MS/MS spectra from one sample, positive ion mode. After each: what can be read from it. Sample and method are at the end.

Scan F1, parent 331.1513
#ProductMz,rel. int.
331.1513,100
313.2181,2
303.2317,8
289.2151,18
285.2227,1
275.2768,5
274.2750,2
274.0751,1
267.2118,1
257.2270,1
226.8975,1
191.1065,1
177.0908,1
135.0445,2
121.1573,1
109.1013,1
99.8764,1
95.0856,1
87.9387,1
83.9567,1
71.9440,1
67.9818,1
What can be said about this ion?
Ion formula probably C17H24NaO5+. Another ion of the same compound would help confirm this. Retention 8.8 min.

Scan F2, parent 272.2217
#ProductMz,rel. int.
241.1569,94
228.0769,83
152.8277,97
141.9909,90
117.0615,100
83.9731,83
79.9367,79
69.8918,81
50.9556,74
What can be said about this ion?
Ion formula probably C15H30NO3+. Retention 7.2 min.

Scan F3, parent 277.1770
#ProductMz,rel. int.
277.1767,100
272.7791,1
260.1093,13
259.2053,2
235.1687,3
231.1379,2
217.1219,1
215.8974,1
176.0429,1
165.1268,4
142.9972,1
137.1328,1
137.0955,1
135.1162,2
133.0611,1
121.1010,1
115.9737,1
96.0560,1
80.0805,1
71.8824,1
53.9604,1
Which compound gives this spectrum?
Fragments with one fitting formula: 165.1268 C11H17O+, 137.0955 C9H13O+, 135.1162 C10H15+, 121.1010 C9H13+. Retention 7.3 min.

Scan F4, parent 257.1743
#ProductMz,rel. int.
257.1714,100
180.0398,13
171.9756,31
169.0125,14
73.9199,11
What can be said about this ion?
Ion formula probably C14H25O4+. Another ion of the same compound would help confirm this. Retention 7.3 min.

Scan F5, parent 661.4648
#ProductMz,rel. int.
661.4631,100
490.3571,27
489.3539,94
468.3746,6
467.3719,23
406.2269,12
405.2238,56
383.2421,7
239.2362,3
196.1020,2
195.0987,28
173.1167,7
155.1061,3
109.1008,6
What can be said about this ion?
Ion formula probably C37H66NaO8+. Retention 12.1 min.
Peak assignments: m/z 109.1008 C8H13+ | m/z 173.1167 C9H17O3+ | m/z 195.0987 C9H16NaO3+ | m/z 383.2421 C21H35O6+ | m/z 405.2238 C21H34NaO6+ | m/z 467.3719 C28H51O5+ | m/z 489.3539 C28H50NaO5+ | m/z 661.4631 C37H66NaO8+ precursor

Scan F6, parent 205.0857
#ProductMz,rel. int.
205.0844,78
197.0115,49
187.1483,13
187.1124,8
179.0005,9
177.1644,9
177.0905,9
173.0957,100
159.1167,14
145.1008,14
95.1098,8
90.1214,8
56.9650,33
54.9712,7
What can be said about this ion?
Ion formula probably C12H13O3+. Retention 7.0 min.

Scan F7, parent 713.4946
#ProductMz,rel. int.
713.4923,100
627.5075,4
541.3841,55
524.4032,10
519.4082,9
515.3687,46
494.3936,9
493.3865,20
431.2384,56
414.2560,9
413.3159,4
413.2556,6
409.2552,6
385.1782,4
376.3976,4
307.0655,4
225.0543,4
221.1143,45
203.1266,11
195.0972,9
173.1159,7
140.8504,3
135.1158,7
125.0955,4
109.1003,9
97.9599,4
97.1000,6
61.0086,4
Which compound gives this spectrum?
Fragments with one fitting formula: 125.0955 C8H13O+, 109.1003 C8H13+. Retention 12.4 min.

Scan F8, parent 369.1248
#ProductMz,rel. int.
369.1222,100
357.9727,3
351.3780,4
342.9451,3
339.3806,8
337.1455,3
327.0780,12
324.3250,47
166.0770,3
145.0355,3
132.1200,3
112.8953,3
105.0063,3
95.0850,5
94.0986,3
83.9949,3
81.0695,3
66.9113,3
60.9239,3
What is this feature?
Ion formula probably C21H22O4P+. A better scan would help confirm this. Retention 10.1 min.

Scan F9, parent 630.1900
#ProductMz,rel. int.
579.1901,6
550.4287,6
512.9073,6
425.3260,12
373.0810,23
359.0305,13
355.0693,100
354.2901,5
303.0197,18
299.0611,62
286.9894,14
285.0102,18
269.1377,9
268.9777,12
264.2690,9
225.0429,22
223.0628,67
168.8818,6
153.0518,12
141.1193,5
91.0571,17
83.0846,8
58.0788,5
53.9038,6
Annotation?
Reads as siloxane background ion. Estimated probability 0.95. Retention 11.6 min.

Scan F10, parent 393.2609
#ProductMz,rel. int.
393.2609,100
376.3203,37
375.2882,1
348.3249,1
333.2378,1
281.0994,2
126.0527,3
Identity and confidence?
Ion formula probably C21H38NaO5+. Another ion of the same compound would help confirm this. Retention 9.7 min.

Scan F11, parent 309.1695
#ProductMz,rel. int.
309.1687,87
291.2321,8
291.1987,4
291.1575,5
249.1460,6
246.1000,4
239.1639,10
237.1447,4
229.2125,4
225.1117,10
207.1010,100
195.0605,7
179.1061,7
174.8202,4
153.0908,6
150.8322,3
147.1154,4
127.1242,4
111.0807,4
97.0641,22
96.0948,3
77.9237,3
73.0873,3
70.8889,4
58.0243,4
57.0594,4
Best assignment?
C17H25O5+; most likely C17H24O5 as [M+H]+. No structure assigned. Estimated probability 0.74. Retention 8.8 min.
Peak assignments: m/z 97.0641 C6H9O+ | m/z 153.0908 C9H13O2+ | m/z 179.1061 C11H15O2+ | m/z 207.1010 C12H15O3+ | m/z 225.1117 C12H17O4+ (loss of C5H8O) | m/z 239.1639 C14H23O3+ (loss of C3H2O2) | m/z 291.1575 C17H23O4+ (loss of H2O) | m/z 309.1687 C17H25O5+ precursor

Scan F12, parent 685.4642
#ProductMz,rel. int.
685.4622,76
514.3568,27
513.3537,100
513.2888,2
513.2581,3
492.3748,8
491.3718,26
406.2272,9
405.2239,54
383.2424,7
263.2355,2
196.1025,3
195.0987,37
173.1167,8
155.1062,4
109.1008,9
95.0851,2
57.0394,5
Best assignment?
Fragments with one fitting formula: 173.1167 C9H17O3+, 109.1008 C8H13+. Retention 11.6 min.

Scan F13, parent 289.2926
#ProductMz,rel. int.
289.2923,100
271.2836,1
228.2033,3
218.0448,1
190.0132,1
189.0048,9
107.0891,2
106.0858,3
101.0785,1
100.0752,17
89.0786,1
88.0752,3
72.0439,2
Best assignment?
C17H38NO2+; most likely C17H37NO2 as [M+H]+. No structure assigned. The selected precursor is its M+1 isotope peak. Estimated probability 0.76. Retention 7.8 min.

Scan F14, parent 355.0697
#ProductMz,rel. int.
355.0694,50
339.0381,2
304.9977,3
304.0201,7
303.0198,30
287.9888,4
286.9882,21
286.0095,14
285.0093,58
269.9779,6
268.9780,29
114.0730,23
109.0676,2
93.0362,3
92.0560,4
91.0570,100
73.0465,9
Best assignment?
Reads as siloxane background ion. Estimated probability 0.95. Retention 11.1 min.

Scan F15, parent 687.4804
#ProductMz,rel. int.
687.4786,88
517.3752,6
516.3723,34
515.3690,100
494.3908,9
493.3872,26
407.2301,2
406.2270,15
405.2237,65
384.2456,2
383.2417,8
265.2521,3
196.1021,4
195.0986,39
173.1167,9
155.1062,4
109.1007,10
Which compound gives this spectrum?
Ion formula probably C39H68NaO8+. Estimated probability 0.51. Retention 12.1 min.
Peak assignments: m/z 109.1007 C8H13+ | m/z 155.1062 C9H15O2+ | m/z 173.1167 C9H17O3+ | m/z 195.0986 C9H16NaO3+ | m/z 383.2417 C21H35O6+ | m/z 405.2237 C21H34NaO6+ | m/z 493.3872 C30H53O5+ | m/z 515.3690 C30H52NaO5+ | m/z 687.4786 C39H68NaO8+ precursor

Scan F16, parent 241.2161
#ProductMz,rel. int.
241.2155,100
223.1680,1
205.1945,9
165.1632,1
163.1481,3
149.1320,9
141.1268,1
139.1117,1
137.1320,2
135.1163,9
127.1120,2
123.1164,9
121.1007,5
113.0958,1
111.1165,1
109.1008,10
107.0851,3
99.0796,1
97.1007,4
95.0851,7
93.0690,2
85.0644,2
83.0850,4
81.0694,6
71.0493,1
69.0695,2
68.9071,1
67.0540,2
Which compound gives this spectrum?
C15H29O2+; most likely C15H28O2 as [M+H]+. No structure assigned. Estimated probability 0.87. Retention 9.5 min.
Peak assignments: m/z 67.0540 C5H7+ | m/z 69.0695 C5H9+ | m/z 71.0493 C4H7O+ | m/z 81.0694 C6H9+ | m/z 83.0850 C6H11+ | m/z 85.0644 C5H9O+ | m/z 93.0690 C7H9+ | m/z 95.0851 C7H11+ | m/z 97.1007 C7H13+ | m/z 99.0796 C6H11O+ | m/z 107.0851 C8H11+ | m/z 109.1008 C8H13+ | m/z 111.1165 C8H15+ | m/z 113.0958 C7H13O+ | m/z 121.1007 C9H13+ | m/z 123.1164 C9H15+ | m/z 127.1120 C8H15O+ | m/z 137.1320 C10H17+ | m/z 139.1117 C9H15O+ | m/z 141.1268 C9H17O+ | m/z 163.1481 C12H19+ (loss of C3H10O2) | m/z 165.1632 C12H21+ (loss of C3H8O2) | m/z 205.1945 C15H25+ (loss of 2 H2O) | m/z 241.2155 C15H29O2+ precursor

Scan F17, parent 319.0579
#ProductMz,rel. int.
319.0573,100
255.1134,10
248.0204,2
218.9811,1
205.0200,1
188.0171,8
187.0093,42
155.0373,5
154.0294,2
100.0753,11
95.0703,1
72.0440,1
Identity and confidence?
C10H20N2NaO2S3+; most likely C10H20N2O2S3 as [M+Na]+. No structure assigned. Estimated probability 0.80. Retention 8.3 min.
Peak assignments: m/z 100.0753 C5H10NO+ | m/z 154.0294 C5H9NNaOS+ | m/z 188.0171 C5H11NNaOS2+ | m/z 255.1134 C10H20N2NaO2S+ (loss of S2) | m/z 319.0573 C10H20N2NaO2S3+ precursor
Structure candidates for C10H20N2O2S3 [M+Na]+, most likely first: CCN(CC)C(=O)SSSC(=O)N(CC)CC (in silico), p=0.20 | other, p=0.80

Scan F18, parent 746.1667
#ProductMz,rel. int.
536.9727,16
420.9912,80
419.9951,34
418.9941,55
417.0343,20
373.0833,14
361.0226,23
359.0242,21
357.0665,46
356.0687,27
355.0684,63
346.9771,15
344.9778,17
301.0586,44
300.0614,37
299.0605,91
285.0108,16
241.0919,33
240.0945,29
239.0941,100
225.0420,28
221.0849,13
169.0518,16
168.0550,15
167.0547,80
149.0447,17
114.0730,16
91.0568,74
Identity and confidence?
Fragments with one fitting formula: 168.0550 C10H6N3+. Retention 12.5 min.

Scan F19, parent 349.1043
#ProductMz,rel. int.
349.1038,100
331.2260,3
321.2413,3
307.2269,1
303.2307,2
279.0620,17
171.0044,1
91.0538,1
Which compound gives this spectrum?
Ion formula probably C19H18NaO5+. Estimated probability 0.68. Retention 8.6 min.
Peak assignments: m/z 91.0538 C7H7+ | m/z 279.0620 C15H12NaO4+ (loss of C4H6O) | m/z 349.1038 C19H18NaO5+ precursor

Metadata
Mass spectrometer: Q Exactive
Study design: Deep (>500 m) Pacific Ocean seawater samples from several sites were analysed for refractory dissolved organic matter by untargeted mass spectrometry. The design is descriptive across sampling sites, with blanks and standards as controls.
Sample: run type: blank
Project: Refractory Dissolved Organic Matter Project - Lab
Keywords: dissolved organic matter
